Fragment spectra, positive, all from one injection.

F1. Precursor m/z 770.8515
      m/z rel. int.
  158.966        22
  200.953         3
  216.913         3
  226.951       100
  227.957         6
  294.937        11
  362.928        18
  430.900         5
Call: Reads as salt cluster ion (C11H7O18F6Na10+). It comes off at 10.1 min.

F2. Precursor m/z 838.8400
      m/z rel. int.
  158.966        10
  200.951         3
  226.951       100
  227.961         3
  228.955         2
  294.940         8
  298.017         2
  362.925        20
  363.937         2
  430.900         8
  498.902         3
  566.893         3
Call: Reads as salt cluster ion (C12H8O20F6Na11+). It comes off at 10.1 min.

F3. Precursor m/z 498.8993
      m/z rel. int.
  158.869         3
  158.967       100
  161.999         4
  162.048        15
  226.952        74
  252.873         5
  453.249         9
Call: Likely inorganic or metal-containing ion. It comes off at 10.2 min.

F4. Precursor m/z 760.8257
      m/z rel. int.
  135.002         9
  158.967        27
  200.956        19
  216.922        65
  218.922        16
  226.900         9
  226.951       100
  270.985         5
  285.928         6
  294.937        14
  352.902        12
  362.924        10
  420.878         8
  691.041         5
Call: Reads as salt cluster ion (C10H10O20ClNa12+). It comes off at 10.2 min.

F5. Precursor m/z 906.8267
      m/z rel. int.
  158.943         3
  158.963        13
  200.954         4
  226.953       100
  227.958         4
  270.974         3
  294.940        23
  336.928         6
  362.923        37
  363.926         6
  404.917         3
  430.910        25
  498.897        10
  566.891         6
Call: Reads as salt cluster ion (C13H13O26Na14+). It comes off at 10.3 min.

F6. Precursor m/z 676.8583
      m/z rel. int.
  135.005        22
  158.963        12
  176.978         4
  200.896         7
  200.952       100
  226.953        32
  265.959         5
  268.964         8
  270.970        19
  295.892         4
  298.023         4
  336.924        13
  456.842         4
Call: Likely inorganic or metal-containing ion. It comes off at 10.4 min.

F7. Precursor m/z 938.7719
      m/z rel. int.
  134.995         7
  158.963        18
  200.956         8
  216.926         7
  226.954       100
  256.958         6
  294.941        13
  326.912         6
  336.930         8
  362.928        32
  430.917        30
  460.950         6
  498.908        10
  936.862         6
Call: Best ion formula, uncertain: C57H105NNaO7+. Another ion of the same compound would help confirm this. Some main peaks are unassigned, so the spectrum may be mixed. It comes off at 10.4 min.

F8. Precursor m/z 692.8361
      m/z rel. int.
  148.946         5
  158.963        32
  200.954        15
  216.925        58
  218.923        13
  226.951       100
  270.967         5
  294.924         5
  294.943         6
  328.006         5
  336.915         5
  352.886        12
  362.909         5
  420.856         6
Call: Likely inorganic or metal-containing ion. It comes off at 10.5 min.

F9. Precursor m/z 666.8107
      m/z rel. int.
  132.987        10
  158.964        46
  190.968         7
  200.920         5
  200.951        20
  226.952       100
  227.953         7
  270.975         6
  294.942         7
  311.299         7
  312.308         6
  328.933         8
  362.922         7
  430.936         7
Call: Likely inorganic or metal-containing ion. It comes off at 10.5 min.

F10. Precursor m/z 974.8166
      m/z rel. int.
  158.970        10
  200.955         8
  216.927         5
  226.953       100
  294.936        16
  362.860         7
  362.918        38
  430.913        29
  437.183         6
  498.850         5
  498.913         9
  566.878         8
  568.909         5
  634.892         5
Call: Best ion formula, uncertain: C63H108NO6+. A better scan would help confirm this. Some main peaks are unassigned, so the spectrum may be mixed. It comes off at 10.5 min.

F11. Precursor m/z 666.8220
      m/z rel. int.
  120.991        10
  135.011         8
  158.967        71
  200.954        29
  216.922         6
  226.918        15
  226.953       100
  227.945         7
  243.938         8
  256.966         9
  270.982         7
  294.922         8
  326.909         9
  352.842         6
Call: Likely inorganic or metal-containing ion. A better scan would help confirm this. It comes off at 10.6 min.

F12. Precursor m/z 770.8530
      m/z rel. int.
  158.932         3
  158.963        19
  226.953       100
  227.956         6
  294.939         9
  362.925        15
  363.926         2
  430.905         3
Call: Reads as salt cluster ion (C11H7O18F6Na10+). A better scan would help confirm this. It comes off at 10.6 min.

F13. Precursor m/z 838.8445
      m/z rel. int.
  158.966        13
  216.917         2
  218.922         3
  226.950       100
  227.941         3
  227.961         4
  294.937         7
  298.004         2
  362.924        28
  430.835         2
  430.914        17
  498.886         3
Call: Reads as salt cluster ion (C12H8O20F6Na11+). It comes off at 10.7 min.

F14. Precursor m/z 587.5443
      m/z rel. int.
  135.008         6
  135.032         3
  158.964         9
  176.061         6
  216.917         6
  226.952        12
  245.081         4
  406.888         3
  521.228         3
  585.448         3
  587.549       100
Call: Likely inorganic or metal-containing ion. A better scan would help confirm this. It comes off at 10.7 min.

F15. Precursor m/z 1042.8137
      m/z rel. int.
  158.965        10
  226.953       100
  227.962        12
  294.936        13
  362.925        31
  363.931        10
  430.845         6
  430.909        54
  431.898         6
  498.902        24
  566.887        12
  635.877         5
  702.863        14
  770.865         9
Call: Reads as salt cluster ion (C15H11O26F6Na14+). It comes off at 10.7 min.

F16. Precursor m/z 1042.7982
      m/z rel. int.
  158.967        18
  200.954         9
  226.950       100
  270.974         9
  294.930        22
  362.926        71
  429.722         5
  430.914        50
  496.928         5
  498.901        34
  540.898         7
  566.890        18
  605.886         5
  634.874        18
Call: Reads as salt cluster ion (C15H13O28F3Na15+). It comes off at 10.7 min.

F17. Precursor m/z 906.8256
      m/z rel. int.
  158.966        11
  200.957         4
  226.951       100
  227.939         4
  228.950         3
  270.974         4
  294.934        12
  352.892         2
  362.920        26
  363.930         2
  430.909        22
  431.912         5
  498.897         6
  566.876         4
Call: Reads as salt cluster ion (C13H13O26Na14+). A better scan would help confirm this. It comes off at 10.9 min.

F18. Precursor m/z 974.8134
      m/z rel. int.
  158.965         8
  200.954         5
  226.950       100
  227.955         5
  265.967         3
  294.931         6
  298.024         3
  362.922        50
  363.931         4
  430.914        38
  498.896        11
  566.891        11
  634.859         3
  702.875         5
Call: Reads as salt cluster ion (C14H14O28Na15+). It comes off at 11.1 min.

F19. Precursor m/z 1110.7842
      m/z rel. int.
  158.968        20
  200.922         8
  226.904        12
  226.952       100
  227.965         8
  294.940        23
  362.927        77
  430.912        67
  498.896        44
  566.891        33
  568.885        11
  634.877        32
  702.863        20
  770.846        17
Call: Reads as salt cluster ion (C16H12O28F6Na15+). It comes off at 11.1 min.

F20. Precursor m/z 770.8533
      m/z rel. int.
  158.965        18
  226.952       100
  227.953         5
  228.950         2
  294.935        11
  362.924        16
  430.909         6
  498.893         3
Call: Reads as salt cluster ion (C11H7O18F6Na10+). It comes off at 11.2 min.

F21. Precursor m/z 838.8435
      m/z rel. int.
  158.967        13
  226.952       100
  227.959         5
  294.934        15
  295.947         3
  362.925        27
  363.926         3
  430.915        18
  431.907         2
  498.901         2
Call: Reads as salt cluster ion (C12H8O20F6Na11+). It comes off at 11.2 min.

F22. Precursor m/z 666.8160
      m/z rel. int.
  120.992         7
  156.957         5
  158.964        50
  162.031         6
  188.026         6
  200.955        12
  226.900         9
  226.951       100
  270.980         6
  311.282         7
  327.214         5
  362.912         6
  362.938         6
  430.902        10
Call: Likely inorganic or metal-containing ion. It comes off at 11.3 min.

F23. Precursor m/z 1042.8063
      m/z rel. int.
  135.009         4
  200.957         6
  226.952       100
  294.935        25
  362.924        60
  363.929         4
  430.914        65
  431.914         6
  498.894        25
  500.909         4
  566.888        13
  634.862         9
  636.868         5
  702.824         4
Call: Reads as salt cluster ion (C15H13O28F3Na15+). It comes off at 11.3 min.

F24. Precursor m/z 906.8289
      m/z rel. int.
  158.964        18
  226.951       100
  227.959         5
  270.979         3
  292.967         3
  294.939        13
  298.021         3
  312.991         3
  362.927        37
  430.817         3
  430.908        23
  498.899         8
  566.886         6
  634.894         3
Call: Reads as salt cluster ion (C13H13O26Na14+). It comes off at 11.4 min.

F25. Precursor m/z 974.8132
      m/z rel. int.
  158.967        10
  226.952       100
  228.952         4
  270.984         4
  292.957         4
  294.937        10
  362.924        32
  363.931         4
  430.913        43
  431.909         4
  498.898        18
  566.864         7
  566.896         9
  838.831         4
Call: Best ion formula, uncertain: C63H108NO6+. A better scan would help confirm this. Some main peaks are unassigned, so the spectrum may be mixed. It comes off at 11.5 min.

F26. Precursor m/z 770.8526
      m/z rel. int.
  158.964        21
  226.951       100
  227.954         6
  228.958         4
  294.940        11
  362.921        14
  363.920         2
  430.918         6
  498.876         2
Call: Reads as salt cluster ion (C11H7O18F6Na10+). It comes off at 11.7 min.

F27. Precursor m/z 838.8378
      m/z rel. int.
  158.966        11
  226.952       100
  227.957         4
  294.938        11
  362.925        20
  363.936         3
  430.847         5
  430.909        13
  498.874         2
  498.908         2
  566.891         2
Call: Reads as salt cluster ion (C12H8O20F6Na11+). It comes off at 11.7 min.

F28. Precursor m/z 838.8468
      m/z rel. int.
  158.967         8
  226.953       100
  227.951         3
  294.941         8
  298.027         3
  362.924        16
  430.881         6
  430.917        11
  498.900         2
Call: Reads as salt cluster ion (C12H8O20F6Na11+). It comes off at 11.7 min.

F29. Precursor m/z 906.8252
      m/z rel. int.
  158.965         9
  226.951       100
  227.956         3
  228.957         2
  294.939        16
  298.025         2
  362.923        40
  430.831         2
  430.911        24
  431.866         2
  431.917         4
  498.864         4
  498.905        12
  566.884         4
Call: Reads as salt cluster ion (C13H13O26Na14+). It comes off at 12.0 min.

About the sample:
Source given for the study: animalia
Acquired on: maXis
Preparation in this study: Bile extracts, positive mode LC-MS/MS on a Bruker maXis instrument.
Method: positive mode LC-MS/MS, maXis
Material: bile
Title: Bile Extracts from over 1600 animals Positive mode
